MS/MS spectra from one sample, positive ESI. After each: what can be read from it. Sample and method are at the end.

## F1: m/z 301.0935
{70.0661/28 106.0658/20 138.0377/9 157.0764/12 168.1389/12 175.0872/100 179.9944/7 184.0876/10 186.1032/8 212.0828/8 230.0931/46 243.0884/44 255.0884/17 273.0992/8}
Tentatively 2-(7,8-dimethyl-2,4-dioxobenzo[g]pteridin-10-yl)acetic acid, Cc1cc2nc3c(=O)[nH]c(=O)nc-3n(CC(=O)O)c2cc1C or a related isomer (C14H12N4O4, [M+H]+). Elutes at 13.5 min.
Possible structures for C14H12N4O4 [M+H]+ (probability): 2-(7,8-dimethyl-2,4-dioxobenzo[g]pteridin-10-yl)acetic acid, Cc1cc2nc3c(=O)[nH]c(=O)nc-3n(CC(=O)O)c2cc1C (0.36); none of these (0.64)
Annotated peaks: 70.0661 C4H8N+; 106.0658 C7H8N+; 157.0764 C10H9N2+; 175.0872 C10H11N2O+; 184.0876 C11H10N3+; 186.1032 C11H12N3+; 212.0828 C12H10N3O+ (loss of C2H3NO3); 230.0931 C12H12N3O2+ (loss of C2HNO2); 243.0884 C12H11N4O2+ (loss of C2H2O2); 255.0884 C13H11N4O2+ (loss of CH2O2); 273.0992 C13H13N4O3+ (loss of CO)

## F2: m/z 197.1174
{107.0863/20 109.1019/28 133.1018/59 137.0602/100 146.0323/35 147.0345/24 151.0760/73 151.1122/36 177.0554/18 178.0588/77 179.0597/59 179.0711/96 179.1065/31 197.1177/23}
Tentative composition C11H17O3+. Elutes at 13.5 min.
Annotated peaks: 107.0863 C8H11+ (loss of C3H6O3); 109.1019 C8H13+ (loss of C3H4O3); 133.1018 C10H13+ (loss of CH2O2 + H2O); 137.0602 C8H9O2+ (loss of C3H8O); 151.0760 C9H11O2+ (loss of C2H6O); 151.1122 C10H15O+ (loss of CH2O2); 197.1177 precursor

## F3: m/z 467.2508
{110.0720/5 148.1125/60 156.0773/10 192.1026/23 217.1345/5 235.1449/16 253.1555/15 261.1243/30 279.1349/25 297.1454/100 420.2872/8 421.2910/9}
By mass alone: 156.0773 C6H10N3O2+, 148.1125 C10H14N+. Formula candidates: C22H35N4O7+ (score 0.14, explains 89%). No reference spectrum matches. Elutes at 13.5 min.

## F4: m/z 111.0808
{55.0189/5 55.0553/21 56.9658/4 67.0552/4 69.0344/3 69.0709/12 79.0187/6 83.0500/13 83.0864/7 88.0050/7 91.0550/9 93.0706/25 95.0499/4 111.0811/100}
Likely formula C7H10O ([M+H]+, ion C7H11O+). Elutes at 13.6 min.
Annotated peaks: 55.0189 C3H3O+ (loss of C4H8); 55.0553 C4H7+ (loss of C3H4O); 67.0552 C5H7+ (loss of C2H4O); 69.0344 C4H5O+ (loss of C3H6); 69.0709 C5H9+ (loss of C2H2O); 83.0500 C5H7O+ (loss of C2H4); 83.0864 C6H11+ (loss of CO); 93.0706 C7H9+ (loss of H2O); 95.0499 C6H7O+ (loss of CH4); 111.0811 precursor

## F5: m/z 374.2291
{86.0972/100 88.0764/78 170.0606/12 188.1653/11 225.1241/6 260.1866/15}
By mass alone: 88.0764 C4H10NO+, 86.0972 C5H12N+. Often a marker: 86.0972 (leucine or isoleucine immonium); isomers are possible. Formula candidates: C17H32N3O6+ (score 0.37, explains 90%). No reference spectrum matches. Elutes at 13.6 min.

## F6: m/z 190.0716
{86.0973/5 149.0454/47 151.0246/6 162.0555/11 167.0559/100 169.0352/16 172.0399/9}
Likely siloxane background ion. Elutes at 13.6 min.

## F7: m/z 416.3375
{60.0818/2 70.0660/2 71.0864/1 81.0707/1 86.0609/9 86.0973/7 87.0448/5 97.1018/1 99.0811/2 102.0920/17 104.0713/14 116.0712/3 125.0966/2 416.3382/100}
Formula candidates: C23H46NO5+ (score 0.88, explains 100%). Assuming C23H46NO5+: fragments: 125.0966 C8H13O+, 116.0712 C5H10NO2+, 104.0713 C4H10NO2+, 102.0920 C5H12NO+, 99.0811 C6H11O+, 97.1018 C7H13+, 87.0448 C4H7O2+, 86.0973 C5H12N+, 86.0609 C4H8NO+, 81.0707 C6H9+, 71.0864 C5H11+, 70.0660 C4H8N+, 60.0818 C3H10N+. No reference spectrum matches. Elutes at 13.6 min.

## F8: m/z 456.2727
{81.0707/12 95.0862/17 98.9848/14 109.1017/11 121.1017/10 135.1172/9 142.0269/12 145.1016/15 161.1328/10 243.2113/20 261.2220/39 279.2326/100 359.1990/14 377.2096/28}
Formula candidates: C20H43NO8P+ (score 0.63, explains 96%). The first would be C20H42NO8P as [M+H]+. Assuming C20H43NO8P+: peaks explained: 377.2096 C18H34O6P+, 359.1990 C18H32O5P+, 279.2326 C18H31O2+, 261.2220 C18H29O+, 243.2113 C18H27+, 161.1328 C12H17+, 145.1016 C11H13+, 142.0269 C2H9NO4P+, 135.1172 C10H15+, 121.1017 C9H13+, 109.1017 C8H13+, 98.9848 H4O4P+, 95.0862 C7H11+, 81.0707 C6H9+. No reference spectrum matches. Elutes at 13.6 min.

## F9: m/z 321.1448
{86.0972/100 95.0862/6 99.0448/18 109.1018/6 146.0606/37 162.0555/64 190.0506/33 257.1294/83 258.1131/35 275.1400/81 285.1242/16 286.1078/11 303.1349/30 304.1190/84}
Tentative composition C16H21N2O5+. The call may need more than this one scan. Elutes at 13.7 min.
Annotated peaks: 86.0972 C5H12N+; 95.0862 C7H11+; 99.0448 C5H7O2+; 109.1018 C8H13+; 146.0606 C9H8NO+; 162.0555 C9H8NO2+; 190.0506 C10H8NO3+; 257.1294 C15H17N2O2+ (loss of CH2O2 + H2O); 258.1131 C15H16NO3+ (loss of CH5NO2); 275.1400 C15H19N2O3+ (loss of CH2O2); 285.1242 C16H17N2O3+ (loss of 2 H2O); 286.1078 C16H16NO4+ (loss of H2O + NH3); 303.1349 C16H19N2O4+ (loss of H2O); 304.1190 C16H18NO5+ (loss of NH3)

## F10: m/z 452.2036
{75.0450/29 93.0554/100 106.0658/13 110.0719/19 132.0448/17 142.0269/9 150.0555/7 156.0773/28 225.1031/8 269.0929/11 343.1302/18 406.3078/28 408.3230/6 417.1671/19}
Likely formula C21H26N2O8 ([M+NH4]+, ion C21H30N3O8+). This scan alone may not settle the call. Elutes at 13.7 min.
Possible structures for C21H26N2O8 [M+NH4]+ (probability): O=C(Nc1ccc(Cc2ccc(NC(=O)OCC(O)CO)cc2)cc1)OCC(O)CO (in silico) (0.15); O=C(Nc1ccc(Cc2ccc(NC(=O)OC(CO)CO)cc2)cc1)OC(CO)CO (0.04); none of these (0.81)
Annotated peaks: 75.0450 C3H7O2+; 93.0554 C3H9O3+; 106.0658 C7H8N+; 110.0719 C5H8N3+; 132.0448 C8H6NO+; 150.0555 C8H8NO2+; 156.0773 C6H10N3O2+; 225.1031 C14H13N2O+; 343.1302 C18H19N2O5+; 417.1671 C21H25N2O7+ (loss of H2O + NH3)

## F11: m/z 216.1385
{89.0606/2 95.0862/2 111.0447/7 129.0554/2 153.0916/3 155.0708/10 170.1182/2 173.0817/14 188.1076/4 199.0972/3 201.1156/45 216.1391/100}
Tentative composition C14H18NO+. This ion alone may not settle the call. Elutes at 13.7 min.
Annotated peaks: 95.0862 C7H11+; 188.1076 C12H14NO+ (loss of C2H4); 201.1156 C13H15NO+•; 216.1391 precursor

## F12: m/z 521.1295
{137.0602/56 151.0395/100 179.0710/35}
Tentative composition C24H25O13+. Elutes at 13.7 min.
Annotated peaks: 137.0602 C8H9O2+; 151.0395 C8H7O3+; 179.0710 C10H11O3+

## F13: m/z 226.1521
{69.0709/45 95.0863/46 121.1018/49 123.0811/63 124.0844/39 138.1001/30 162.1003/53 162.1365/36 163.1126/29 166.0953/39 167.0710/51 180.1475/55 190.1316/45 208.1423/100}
Likely formula C13H20O3 ([M+H]+, ion C13H21O3+). What was isolated is the M+1 isotope of that ion. Elutes at 13.8 min.

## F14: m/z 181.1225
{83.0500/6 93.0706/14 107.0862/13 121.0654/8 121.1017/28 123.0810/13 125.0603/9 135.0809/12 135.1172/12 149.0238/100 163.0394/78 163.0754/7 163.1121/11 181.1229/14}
Ion formula C11H17O2+; adduct and structure open. Some main peaks are unassigned, so the spectrum may be mixed. Elutes at 13.8 min.

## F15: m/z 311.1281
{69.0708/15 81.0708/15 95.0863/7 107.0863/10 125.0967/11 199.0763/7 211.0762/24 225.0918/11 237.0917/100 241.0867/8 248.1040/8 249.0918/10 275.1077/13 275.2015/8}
Likely formula C19H18O4 ([M+H]+, ion C19H19O4+). Elutes at 13.8 min.
Possible structures for C19H18O4 [M+H]+ (probability): O=C1C=CCCc2ccc(O)c(c2)-c2cc(ccc2O)CC1O (0.04); O=C1Cc2ccc(O)c(c2)-c2cc(ccc2O)CCCC2OC12 (0.04); O=C1CCc2ccc(O)c(c2)-c2cc(ccc2O)CCC2OC12 (0.04); none of these (0.88)
Annotated peaks: 69.0708 C5H9+; 81.0708 C6H9+; 95.0863 C7H11+; 107.0863 C8H11+; 125.0967 C8H13O+; 199.0763 C13H11O2+; 211.0762 C14H11O2+; 225.0918 C15H13O2+ (loss of C4H6O2); 237.0917 C16H13O2+ (loss of C3H6O2); 241.0867 C15H13O3+ (loss of C4H6O); 249.0918 C17H13O2+ (loss of C2H6O2); 275.1077 C19H15O2+ (loss of 2 H2O)

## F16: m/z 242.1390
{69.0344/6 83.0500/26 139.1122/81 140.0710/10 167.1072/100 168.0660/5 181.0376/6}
Tentative composition C12H20NO4+. Elutes at 13.8 min.
Annotated peaks: 69.0344 C4H5O+; 83.0500 C5H7O+; 139.1122 C9H15O+; 140.0710 C7H10NO2+; 167.1072 C10H15O2+ (loss of C2H5NO2); 168.0660 C8H10NO3+ (loss of C4H10O)

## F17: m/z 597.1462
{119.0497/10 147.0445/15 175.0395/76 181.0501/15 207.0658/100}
Tentative composition C26H29O16+. Elutes at 13.8 min.
Annotated peaks: 119.0497 C8H7O+; 147.0445 C9H7O2+; 175.0395 C10H7O3+; 181.0501 C9H9O4+; 207.0658 C11H11O4+

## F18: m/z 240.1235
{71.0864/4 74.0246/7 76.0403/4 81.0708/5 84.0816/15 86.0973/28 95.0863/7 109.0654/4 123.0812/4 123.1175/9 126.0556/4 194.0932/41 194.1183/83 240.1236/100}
Likely formula C12H17NO4 ([M+H]+, ion C12H18NO4+). Likely class: Carboxylic acids and derivatives. Elutes at 13.9 min.
Annotated peaks: 71.0864 C5H11+; 74.0246 C2H4NO2+; 76.0403 C2H6NO2+; 81.0708 C6H9+; 84.0816 C5H10N+; 86.0973 C5H12N+; 95.0863 C7H11+; 109.0654 C7H9O+; 123.0812 C8H11O+; 123.1175 C9H15+; 126.0556 C6H8NO2+; 194.1183 C11H16NO2+ (loss of CH2O2); 240.1236 precursor

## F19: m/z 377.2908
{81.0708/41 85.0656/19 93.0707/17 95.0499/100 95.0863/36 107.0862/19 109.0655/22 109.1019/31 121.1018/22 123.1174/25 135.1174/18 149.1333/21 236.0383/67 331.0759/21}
By mass alone: 149.1333 C11H17+, 135.1174 C10H15+, 123.1174 C9H15+, 121.1018 C9H13+, 109.1019 C8H13+, 109.0655 C7H9O+, 107.0862 C8H11+, 95.0863 C7H11+, 95.0499 C6H7O+, 93.0707 C7H9+, 85.0656 C5H9O+, 81.0708 C6H9+. No confident formula. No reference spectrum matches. Elutes at 13.9 min.

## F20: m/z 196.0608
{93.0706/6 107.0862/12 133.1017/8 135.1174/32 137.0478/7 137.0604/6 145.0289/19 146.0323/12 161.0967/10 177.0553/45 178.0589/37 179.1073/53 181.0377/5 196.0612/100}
Tentative composition C9H10NO4+. The call may need more than this one scan. Some main peaks are unassigned, so the spectrum may be mixed. Elutes at 13.9 min.

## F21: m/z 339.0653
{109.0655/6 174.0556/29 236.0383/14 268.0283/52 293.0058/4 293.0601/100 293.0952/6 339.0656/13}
Likely formula C14H14N2O6S ([M+H]+, ion C14H15N2O6S+). Elutes at 14.0 min.
Annotated peaks: 109.0655 C7H9O+; 174.0556 C10H8NO2+; 236.0383 C11H10NO3S+; 268.0283 C11H10NO5S+ (loss of C3H5NO); 293.0601 C13H13N2O4S+ (loss of CH2O2); 339.0656 precursor

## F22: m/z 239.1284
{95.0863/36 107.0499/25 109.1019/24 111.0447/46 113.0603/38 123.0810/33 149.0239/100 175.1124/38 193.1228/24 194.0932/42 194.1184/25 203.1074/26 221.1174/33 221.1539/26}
Mass differences fit H2O to 221.1174, 2 H2O to 203.1074, CH2O2 to 193.1228, CH2O2 + H2O to 175.1124. By mass alone: 123.0810 C8H11O+, 113.0603 C6H9O2+, 111.0447 C6H7O2+, 109.1019 C8H13+, 107.0499 C7H7O+, 95.0863 C7H11+. No confident formula. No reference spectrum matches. Elutes at 14.0 min.

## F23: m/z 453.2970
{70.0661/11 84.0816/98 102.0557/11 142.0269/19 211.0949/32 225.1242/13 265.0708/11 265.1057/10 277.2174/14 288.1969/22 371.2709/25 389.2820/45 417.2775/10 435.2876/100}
Likely formula C24H40N2O6 ([M+H]+, ion C24H41N2O6+). Elutes at 14.0 min.
Annotated peaks: 70.0661 C4H8N+; 84.0816 C5H10N+; 102.0557 C4H8NO2+; 142.0269 C6H6O4+•; 225.1242 C11H17N2O3+; 277.2174 C18H29O2+; 288.1969 C18H26NO2+; 371.2709 C23H35N2O2+ (loss of CH6O4); 389.2820 C23H37N2O3+ (loss of CH2O2 + H2O); 417.2775 C24H37N2O4+ (loss of 2 H2O); 435.2876 C24H39N2O5+ (loss of H2O)

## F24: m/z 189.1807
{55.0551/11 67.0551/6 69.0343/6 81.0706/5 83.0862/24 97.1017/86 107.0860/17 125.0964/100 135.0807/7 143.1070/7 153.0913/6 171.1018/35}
No confident formula. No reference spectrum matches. Elutes at 14.0 min.

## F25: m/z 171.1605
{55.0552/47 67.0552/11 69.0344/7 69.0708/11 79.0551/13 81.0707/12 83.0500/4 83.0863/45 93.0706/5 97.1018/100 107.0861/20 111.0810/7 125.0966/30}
By mass alone: 97.1018 C7H13+. No confident formula. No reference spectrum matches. Elutes at 14.0 min.

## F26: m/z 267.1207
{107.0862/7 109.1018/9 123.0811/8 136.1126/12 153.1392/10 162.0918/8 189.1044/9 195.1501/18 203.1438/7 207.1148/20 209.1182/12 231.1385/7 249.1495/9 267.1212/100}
By mass alone: 136.1126 C9H14N+, 123.0811 C8H11O+, 109.1018 C8H13+, 107.0862 C8H11+. No confident formula. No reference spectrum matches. Elutes at 14.0 min.

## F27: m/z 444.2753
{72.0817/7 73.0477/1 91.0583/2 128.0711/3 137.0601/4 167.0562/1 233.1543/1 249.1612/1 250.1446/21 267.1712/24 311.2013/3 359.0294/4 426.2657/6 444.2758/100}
Mass differences fit H2O to 426.2657. By mass alone: 128.0711 C6H10NO2+, 72.0817 C4H10N+. No confident formula. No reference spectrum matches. Elutes at 14.1 min.

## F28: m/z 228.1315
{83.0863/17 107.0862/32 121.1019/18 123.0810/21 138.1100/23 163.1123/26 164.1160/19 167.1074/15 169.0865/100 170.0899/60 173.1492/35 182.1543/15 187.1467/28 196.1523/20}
Mass differences fit CH2O2 + H2O to 164.1160. No confident formula. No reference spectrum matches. Elutes at 14.1 min.

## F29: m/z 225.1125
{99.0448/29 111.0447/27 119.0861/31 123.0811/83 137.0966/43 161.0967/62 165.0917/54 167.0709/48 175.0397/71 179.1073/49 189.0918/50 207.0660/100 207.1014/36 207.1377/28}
Ion formula C12H17O4+; adduct and structure open. Elutes at 14.1 min.
Annotated peaks: 99.0448 C5H7O2+; 111.0447 C6H7O2+; 119.0861 C9H11+; 123.0811 C8H11O+; 137.0966 C9H13O+ (loss of C3H4O3); 161.0967 C11H13O+ (loss of CH2O2 + H2O); 165.0917 C10H13O2+ (loss of C2H4O2); 167.0709 C9H11O3+ (loss of C3H6O); 179.1073 C11H15O2+ (loss of CH2O2); 189.0918 C12H13O2+ (loss of 2 H2O)

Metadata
Source given for the study: C57BL/6
MS platform: Q-Exactive
Study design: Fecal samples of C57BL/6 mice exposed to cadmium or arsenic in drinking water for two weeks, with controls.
Method: nanoLC Q-Exactive positive DDA
Title: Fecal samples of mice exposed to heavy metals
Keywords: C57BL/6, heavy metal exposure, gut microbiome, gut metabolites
